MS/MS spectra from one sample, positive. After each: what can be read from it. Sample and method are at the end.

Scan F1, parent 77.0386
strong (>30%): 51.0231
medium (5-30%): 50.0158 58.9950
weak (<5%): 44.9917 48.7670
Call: The ion is C6H5+. Confidence 0.91.
Annotated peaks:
- 50.0158: C4H2+•
- 51.0231: C4H3+ (loss of C2H2)

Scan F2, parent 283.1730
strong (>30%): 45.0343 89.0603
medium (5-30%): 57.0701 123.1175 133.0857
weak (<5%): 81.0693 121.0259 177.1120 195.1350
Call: Fragments with one fitting formula: 133.0857 C6H13O3+, 57.0701 C4H9+.

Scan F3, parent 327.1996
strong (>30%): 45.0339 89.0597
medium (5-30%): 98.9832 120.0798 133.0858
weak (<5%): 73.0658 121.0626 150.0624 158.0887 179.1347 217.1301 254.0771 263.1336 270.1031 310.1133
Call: Fragments with one fitting formula: 133.0858 C6H13O3+, 89.0597 C4H9O2+, 45.0339 C2H5O+. Commonly read as 133.0858 (polyethylene glycol unit), 89.0597 (polyethylene glycol unit), though other structures fit. Ranked ion formulas (unconfirmed): C14H31O8+, score 0.19.

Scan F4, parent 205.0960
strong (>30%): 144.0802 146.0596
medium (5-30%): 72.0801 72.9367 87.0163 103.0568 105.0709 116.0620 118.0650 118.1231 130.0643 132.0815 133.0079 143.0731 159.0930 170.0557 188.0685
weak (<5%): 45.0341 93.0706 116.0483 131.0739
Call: Ion formula probably C11H13N2O2+. This scan alone may not settle the call. Confidence 0.74.
Candidates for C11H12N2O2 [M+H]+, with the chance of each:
- Tryptophan, NC(Cc1c[nH]c2ccccc12)C(=O)O 0.14
- not listed 0.86
Annotated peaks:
- 116.0483: C8H6N+ (loss of C3H7NO2)
- 118.0650: C8H8N+ (loss of C3H5NO2)
- 130.0643: C9H8N+ (loss of C2H5NO2)
- 143.0731: C10H9N+•
- 144.0802: C10H10N+ (loss of CH3NO2)
- 146.0596: C9H8NO+ (loss of C2H5NO)

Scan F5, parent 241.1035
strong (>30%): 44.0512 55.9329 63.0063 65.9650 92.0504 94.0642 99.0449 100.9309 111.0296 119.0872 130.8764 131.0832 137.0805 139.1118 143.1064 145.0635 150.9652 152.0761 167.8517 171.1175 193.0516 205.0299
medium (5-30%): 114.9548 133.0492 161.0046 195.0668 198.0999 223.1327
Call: Fragments with one fitting formula: 143.1064 C8H15O2+, 139.1118 C9H15O+, 133.0492 C5H9O4+.

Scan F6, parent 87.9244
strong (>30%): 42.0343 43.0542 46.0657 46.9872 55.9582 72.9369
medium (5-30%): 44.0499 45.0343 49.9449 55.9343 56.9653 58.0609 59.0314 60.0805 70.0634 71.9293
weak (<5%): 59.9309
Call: Unassigned.

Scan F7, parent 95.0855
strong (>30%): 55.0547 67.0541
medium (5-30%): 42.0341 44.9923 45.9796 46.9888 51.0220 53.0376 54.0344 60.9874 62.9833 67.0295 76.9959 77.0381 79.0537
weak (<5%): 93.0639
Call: Ion formula probably C7H11+. This spectrum alone may not be enough to confirm it. Confidence 0.84.
Annotated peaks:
- 51.0220: C4H3+ (loss of C3H8)
- 53.0376: C4H5+ (loss of C3H6)
- 55.0547: C4H7+ (loss of C3H4)
- 67.0541: C5H7+ (loss of C2H4)
- 79.0537: C6H7+ (loss of CH4)

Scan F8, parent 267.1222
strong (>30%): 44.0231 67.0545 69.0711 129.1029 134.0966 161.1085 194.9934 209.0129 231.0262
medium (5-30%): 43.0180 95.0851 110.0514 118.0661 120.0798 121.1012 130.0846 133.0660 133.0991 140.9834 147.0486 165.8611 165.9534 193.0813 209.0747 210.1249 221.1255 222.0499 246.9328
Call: Fragments with one fitting formula: 134.0966 C9H12N+, 121.1012 C9H13+, 95.0851 C7H11+, 67.0545 C5H7+, 43.0180 C2H3O+.

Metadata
Sample origin: Homo sapiens
Instrument: 6545 Q-TOF LC/MS
Data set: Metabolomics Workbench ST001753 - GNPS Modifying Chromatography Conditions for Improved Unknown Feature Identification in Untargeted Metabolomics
Tags: GNPS
Accession: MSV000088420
